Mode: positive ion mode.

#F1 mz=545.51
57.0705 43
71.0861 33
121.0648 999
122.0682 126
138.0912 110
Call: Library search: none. No confident formula. Low-mass fragments fit 138.0912 C8H12NO+, 121.0648 C8H9O+. RT = 50 s

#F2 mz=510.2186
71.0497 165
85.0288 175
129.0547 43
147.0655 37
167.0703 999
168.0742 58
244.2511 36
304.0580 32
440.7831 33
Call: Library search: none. No confident formula. Low-mass fragments fit 85.0288 C4H5O2+, 71.0497 C4H7O+. RT = 63 s

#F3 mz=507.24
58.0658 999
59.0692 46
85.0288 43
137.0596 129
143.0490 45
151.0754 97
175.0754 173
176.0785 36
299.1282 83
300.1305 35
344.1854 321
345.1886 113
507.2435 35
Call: Best ion formula, uncertain: C26H36NO9+. The selected precursor is its M+1 isotope peak. RT = 70 s

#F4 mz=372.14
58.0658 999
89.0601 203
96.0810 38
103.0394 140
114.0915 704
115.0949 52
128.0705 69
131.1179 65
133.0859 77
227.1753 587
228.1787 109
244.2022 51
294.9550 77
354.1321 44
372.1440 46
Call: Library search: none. No confident formula. Low-mass fragments fit 131.1179 C6H15N2O+, 128.0705 C6H10NO2+, 114.0915 C6H12NO+, 103.0394 C4H7O3+, 89.0601 C4H9O2+. RT = 82 s

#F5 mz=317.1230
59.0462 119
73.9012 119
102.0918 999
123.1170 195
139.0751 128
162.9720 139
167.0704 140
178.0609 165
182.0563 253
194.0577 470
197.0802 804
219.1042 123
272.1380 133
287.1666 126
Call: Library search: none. No confident formula. Low-mass fragments fit 123.1170 C9H15+, 102.0918 C5H12NO+. RT = 88 s

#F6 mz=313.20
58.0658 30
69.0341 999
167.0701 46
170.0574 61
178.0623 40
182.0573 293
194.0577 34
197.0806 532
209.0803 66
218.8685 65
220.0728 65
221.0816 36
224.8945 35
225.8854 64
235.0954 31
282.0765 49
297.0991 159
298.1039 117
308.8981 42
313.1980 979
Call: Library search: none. No confident formula. Low-mass fragments fit 69.0341 C4H5O+. RT = 89 s

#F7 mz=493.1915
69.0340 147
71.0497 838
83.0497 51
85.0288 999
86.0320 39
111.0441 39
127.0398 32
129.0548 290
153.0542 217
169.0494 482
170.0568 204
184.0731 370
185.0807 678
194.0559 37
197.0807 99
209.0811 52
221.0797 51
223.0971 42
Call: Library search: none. No confident formula. Low-mass fragments fit 129.0548 C6H9O3+, 85.0288 C4H5O2+, 83.0497 C5H7O+, 71.0497 C4H7O+, 69.0340 C4H5O+. RT = 89 s

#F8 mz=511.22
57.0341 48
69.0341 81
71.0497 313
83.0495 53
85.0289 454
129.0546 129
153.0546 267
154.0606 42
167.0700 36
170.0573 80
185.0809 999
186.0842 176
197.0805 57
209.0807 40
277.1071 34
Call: Ion C21H36NO13+, likely [M+NH4]+ of C21H32O13; structure open. The selected precursor is its M+1 isotope peak. RT = 90 s

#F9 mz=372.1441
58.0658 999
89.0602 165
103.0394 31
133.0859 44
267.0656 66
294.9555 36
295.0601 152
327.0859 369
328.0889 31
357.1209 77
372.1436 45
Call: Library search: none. No confident formula. Low-mass fragments fit 89.0602 C4H9O2+. RT = 92 s

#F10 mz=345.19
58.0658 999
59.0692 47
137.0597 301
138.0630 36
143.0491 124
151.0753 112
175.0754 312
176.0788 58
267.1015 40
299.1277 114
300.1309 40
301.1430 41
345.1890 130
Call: Best ion formula, uncertain: C20H26NO4+. The selected precursor is its M+1 isotope peak. RT = 97 s

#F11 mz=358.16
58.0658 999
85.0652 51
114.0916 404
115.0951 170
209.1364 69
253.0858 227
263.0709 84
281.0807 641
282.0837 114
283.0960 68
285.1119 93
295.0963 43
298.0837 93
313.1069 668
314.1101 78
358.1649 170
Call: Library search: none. No confident formula. Low-mass fragments fit 114.0916 C6H12NO+, 85.0652 C5H9O+. RT = 97 s

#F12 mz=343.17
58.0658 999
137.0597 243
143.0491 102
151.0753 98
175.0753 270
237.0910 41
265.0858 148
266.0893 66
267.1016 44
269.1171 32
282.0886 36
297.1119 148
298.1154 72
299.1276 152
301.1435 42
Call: Reads as calcium adduct ion (CaC18H27N2O2+). RT = 99 s

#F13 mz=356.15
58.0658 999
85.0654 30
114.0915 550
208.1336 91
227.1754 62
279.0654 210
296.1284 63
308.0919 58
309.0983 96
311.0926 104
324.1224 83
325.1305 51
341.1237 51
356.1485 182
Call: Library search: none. No confident formula. Low-mass fragments fit 114.0915 C6H12NO+. RT = 100 s

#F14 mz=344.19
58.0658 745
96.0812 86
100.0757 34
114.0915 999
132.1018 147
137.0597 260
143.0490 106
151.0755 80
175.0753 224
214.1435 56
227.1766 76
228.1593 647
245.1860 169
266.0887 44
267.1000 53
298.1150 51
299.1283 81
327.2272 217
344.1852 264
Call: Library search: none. No confident formula. Low-mass fragments fit 151.0755 C9H11O2+, 132.1018 C6H14NO2+, 114.0915 C6H12NO+, 96.0812 C6H10N+. RT = 104 s

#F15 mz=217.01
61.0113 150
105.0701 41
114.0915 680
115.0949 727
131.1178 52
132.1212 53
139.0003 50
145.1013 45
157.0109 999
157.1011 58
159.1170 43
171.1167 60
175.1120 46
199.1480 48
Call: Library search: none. No confident formula. RT = 112 s

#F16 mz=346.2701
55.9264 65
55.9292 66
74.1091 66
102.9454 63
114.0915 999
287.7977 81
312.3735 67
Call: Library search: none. No confident formula. Low-mass fragments fit 114.0915 C6H12NO+. RT = 114 s

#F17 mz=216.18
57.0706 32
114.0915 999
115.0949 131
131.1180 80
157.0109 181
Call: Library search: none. No confident formula. Low-mass fragments fit 131.1180 C6H15N2O+. RT = 114 s

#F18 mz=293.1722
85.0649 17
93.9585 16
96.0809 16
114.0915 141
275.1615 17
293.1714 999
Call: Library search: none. No confident formula. Low-mass fragments fit 114.0915 C6H12NO+, 96.0809 C6H10N+, 85.0649 C5H9O+. RT = 116 s

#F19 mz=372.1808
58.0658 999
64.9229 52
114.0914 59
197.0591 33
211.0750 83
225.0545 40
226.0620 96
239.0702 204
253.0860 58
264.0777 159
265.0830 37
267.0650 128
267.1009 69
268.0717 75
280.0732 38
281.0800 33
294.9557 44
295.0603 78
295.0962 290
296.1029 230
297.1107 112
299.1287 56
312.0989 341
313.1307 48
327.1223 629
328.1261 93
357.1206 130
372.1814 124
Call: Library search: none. No confident formula. Low-mass fragments fit 114.0914 C6H12NO+. RT = 117 s

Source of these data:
Sample origin: Euphorbiaceae
Instrument: Q-Exactive Plus
Preparation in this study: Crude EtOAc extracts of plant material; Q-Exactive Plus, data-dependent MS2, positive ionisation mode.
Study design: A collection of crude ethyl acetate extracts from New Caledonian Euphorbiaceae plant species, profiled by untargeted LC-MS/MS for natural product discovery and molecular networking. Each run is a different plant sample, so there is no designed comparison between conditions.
Sample: material: plant crude extract; extract: ethyl acetate; setting: New Caledonia; method: Q-Exactive Plus, ddMS2, positive mode
Dataset: New Caledonian Euphorbiaceae part1
Tags: euphorbiaceae, new-caledonia
